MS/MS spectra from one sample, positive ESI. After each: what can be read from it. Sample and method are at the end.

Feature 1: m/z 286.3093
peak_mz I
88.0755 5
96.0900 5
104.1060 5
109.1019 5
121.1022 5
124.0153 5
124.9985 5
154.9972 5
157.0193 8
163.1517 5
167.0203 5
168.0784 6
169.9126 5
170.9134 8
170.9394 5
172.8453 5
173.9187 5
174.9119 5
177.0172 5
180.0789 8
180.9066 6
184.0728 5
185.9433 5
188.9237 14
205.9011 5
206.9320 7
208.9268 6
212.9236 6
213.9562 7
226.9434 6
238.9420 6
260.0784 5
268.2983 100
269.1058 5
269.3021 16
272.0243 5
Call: Neutral losses: H2O to 268.2983. Assigned ions: 268.2983 C18H38N+, 104.1060 C5H14NO+, 88.0755 C4H10NO+. Likely the lipid SPB 18:0;O (C18H39NO, [M+H]+). Confidence 0.72. RT = 3.8 min

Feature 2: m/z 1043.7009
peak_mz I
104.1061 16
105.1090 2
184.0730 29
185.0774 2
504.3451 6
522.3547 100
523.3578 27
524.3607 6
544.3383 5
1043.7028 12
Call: Ion formula C52H105N2O14P2+; adduct and structure open. Some main peaks are unassigned, so the spectrum may be mixed. RT = 3.8 min

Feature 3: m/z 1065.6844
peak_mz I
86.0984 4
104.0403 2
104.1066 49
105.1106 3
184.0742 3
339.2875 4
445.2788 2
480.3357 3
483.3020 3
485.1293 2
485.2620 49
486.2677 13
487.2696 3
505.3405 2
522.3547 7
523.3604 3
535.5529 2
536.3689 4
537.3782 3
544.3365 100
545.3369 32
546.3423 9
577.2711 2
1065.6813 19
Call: Ion formula C52H104N2NaO14P2+; adduct and structure open. Some main peaks are unassigned, so the spectrum may be mixed. RT = 3.8 min

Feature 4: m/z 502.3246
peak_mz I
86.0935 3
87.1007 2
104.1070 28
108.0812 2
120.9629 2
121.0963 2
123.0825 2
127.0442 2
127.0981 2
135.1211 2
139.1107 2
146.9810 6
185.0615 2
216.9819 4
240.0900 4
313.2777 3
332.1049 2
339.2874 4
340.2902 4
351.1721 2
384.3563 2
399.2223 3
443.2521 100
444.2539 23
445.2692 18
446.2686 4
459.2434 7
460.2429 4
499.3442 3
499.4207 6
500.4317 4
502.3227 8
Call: Neutral losses: C3H9N to 443.2521. Likely formula C24H50NO6P ([M+Na]+, ion C24H50NNaO6P+). Class: Glycerophospholipids. Confidence 0.94. RT = 3.8 min

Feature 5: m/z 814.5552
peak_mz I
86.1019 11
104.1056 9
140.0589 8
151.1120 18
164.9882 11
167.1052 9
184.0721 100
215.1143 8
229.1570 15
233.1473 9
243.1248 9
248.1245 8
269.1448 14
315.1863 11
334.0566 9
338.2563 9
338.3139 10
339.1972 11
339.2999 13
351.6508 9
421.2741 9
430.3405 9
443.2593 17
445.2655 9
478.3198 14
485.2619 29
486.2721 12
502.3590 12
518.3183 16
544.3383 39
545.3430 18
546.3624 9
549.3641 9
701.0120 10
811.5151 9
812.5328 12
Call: Fragment formulas: 544.3383 C28H51NO7P+, 184.0721 C5H15NO4P+. Tentative composition C44H81NO10P+. Confidence 0.56. RT = 3.9 min.
Candidates, with the chance of each: p-isopgf2-pc, CCCCCCCCCCCCCCCC(=O)OCC(COP(=O)([O-])OCC[N+](C)(C)C)OC(=O)CCCC=CCC1C(O)CC(O)C1C=CC(O)CCCCC as [M+H-H2O]+ 0.09; CCCCCCCCCCCCCCC=COCC(COP(=O)([O-])OCC[N+](C)(C)C)OC(=O)CCCC=CCC1C(=O)CC(O)C1C=CC(O)CCCCC as [M+H]+ 0.03; not listed 0.88

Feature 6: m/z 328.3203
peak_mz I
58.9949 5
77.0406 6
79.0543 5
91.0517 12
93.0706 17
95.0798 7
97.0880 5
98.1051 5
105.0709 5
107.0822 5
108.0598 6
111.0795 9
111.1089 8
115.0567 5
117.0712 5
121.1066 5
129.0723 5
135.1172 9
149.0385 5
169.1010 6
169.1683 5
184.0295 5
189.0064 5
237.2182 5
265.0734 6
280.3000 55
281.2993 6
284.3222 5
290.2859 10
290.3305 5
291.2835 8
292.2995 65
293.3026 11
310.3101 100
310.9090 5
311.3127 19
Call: Neutral losses: H2O to 310.3101, 2 H2O to 292.2995. Main product ions: 310.3101 C20H40NO+, 292.2995 C20H38N+, 280.3000 C19H38N+, 135.1172 C10H15+, 111.0795 C7H11O+, 79.0543 C6H7+. Likely formula C20H41NO2 ([M+H]+, ion C20H42NO2+). Confidence 0.75. RT = 3.9 min.
Candidates for C20H41NO2 [M+H]+, with the chance of each: N,N-Dimethylsphingosine, CCCCCCCCCCCCCC=CC(O)C(CO)N(C)C 0.16; not listed 0.84

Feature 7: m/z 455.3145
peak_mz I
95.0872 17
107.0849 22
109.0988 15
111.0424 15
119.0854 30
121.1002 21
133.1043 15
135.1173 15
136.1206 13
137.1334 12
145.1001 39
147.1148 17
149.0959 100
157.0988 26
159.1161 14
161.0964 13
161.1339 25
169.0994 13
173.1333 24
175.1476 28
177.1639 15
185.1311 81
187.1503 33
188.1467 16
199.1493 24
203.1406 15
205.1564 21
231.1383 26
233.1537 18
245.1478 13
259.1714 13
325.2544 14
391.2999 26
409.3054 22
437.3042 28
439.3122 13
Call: Neutral losses: H2O to 437.3042. Peaks explained: 185.1311 C14H17+, 149.0959 C10H13O+, 145.1001 C11H13+. Ion formula C29H43O4+; adduct and structure open. RT = 3.9 min

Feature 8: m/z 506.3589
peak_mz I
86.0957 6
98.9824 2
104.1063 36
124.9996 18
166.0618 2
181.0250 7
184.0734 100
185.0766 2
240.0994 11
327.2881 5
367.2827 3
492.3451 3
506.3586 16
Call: Fragment formulas: 240.0994 C8H19NO5P+, 184.0734 C5H15NO4P+, 181.0250 C5H10O5P+, 124.9996 C2H6O4P+, 104.1063 C5H14NO+, 86.0957 C5H12N+. A weak lead: LPC O-18:2, C26H52NO6P, [M+H]+. Confidence 0.51. RT = 4.0 min

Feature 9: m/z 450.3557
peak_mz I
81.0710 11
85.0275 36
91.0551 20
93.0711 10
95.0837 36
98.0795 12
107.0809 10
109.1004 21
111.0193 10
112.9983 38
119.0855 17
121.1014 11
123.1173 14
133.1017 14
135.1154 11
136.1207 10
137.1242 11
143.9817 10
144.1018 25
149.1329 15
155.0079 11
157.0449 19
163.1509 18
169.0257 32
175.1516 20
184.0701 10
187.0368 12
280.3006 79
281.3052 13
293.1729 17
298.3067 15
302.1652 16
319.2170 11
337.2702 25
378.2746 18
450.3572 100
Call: Main product ions: 293.1729 C17H25O4+, 144.1018 C7H14NO2+, 121.1014 C9H13+, 119.0855 C9H11+, 109.1004 C8H13+, 85.0275 C4H5O2+. Tentative composition C27H48NO4+. RT = 4.0 min

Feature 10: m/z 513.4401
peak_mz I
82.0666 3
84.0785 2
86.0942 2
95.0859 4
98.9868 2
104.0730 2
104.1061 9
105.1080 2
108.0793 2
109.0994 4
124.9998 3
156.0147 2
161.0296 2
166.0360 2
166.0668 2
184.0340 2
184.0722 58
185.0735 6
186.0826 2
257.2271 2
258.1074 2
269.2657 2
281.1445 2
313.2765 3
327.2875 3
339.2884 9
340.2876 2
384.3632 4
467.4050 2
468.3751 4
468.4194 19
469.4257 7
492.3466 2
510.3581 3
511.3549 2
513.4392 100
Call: Neutral losses: CH3NO to 468.4194. Small ions: 104.1061 C5H14NO+, 95.0859 C7H11+. RT = 4.1 min

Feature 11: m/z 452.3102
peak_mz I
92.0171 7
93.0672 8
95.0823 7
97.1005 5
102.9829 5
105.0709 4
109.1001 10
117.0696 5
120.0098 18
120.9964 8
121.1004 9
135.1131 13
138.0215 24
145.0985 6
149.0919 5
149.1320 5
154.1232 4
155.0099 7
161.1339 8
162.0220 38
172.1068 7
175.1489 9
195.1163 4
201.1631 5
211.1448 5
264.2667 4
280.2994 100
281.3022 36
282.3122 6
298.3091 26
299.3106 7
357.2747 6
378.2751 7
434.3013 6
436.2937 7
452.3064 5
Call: Tentative composition C22H47NO6P+. A better scan would help confirm this. Confidence 0.73. RT = 4.1 min

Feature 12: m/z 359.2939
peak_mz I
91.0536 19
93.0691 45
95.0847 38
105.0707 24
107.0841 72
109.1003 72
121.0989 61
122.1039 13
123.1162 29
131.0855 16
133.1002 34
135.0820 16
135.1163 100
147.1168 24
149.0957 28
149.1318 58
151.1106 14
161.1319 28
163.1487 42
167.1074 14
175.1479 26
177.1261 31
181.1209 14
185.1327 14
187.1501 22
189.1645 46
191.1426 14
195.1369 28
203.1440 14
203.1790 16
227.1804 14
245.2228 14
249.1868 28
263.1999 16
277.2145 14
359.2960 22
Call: Fragments: 149.1318 C11H17+, 135.1163 C10H15+, 109.1003 C8H13+, 107.0841 C8H11+. [M+H-H2O]+ of C24H40O3; a weak lead is Lithocholic acid, CC(CCC(=O)O)C1CCC2C3CCC4CC(O)CCC4(C)C3CCC12C or something close to it. Class: Steroids and steroid derivatives. Confidence 0.53. RT = 4.1 min.
Candidates for C24H40O3 [M+H-H2O]+, with the chance of each: Lithocholic acid, CC(CCC(=O)O)C1CCC2C3CCC4CC(O)CCC4(C)C3CCC12C 0.46; CC(CCC(=O)O)C1CCC2C3CCC4CCCC(O)C4(C)C3CCC12C 0.04; CC(CCC1CCC2C3CCC4CC(O)CCC4(C)C3CCC12C)C(=O)O 0.03; not listed 0.47

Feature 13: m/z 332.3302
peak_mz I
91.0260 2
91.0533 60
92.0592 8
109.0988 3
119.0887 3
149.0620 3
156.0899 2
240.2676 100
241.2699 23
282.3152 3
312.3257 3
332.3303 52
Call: Ion formula C23H42N+; adduct and structure open. Class: Benzene and substituted derivatives. A better scan would help confirm this. Confidence 0.97. RT = 4.2 min

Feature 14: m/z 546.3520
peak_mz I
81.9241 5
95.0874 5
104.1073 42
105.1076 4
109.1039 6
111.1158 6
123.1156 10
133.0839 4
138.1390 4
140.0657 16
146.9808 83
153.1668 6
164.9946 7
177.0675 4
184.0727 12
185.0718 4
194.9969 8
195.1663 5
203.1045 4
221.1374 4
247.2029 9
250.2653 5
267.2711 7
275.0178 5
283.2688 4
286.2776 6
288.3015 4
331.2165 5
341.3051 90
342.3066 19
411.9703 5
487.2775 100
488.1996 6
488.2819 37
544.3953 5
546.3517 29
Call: Neutral losses: C3H9N to 487.2775. Peaks explained: 487.2775 C23H45NaO7P+, 341.3051 C21H41O3+, 247.2029 C15H28NaO+, 146.9808 C2H5NaO4P+, 123.1156 C9H15+, 104.1073 C5H14NO+. A weak lead: LPC 18:0, C26H54NO7P, [M+Na]+. Confidence 0.51. RT = 4.3 min

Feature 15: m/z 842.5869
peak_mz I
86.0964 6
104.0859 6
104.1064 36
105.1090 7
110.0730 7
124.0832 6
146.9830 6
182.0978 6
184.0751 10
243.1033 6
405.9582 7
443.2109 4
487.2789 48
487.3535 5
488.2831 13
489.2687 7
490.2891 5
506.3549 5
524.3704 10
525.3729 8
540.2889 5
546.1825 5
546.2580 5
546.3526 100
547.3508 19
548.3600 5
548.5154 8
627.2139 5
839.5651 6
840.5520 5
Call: Tentative composition C46H85NO10P+. A better scan would help confirm this. Confidence 0.72. RT = 4.3 min

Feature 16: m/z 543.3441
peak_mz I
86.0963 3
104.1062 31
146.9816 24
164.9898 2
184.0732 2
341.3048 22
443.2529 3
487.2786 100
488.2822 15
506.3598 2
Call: Tentative composition C27H53NaO7P+. Another ion of the same compound would help confirm this. Confidence 0.69. RT = 4.4 min

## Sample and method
Organism: Mus musculus
Mass spectrometer: impact
Material: feces
Genotype: ApoE knockout
Project: ApoE-Knockout Mice Hypoxia Antibiotics
Accession: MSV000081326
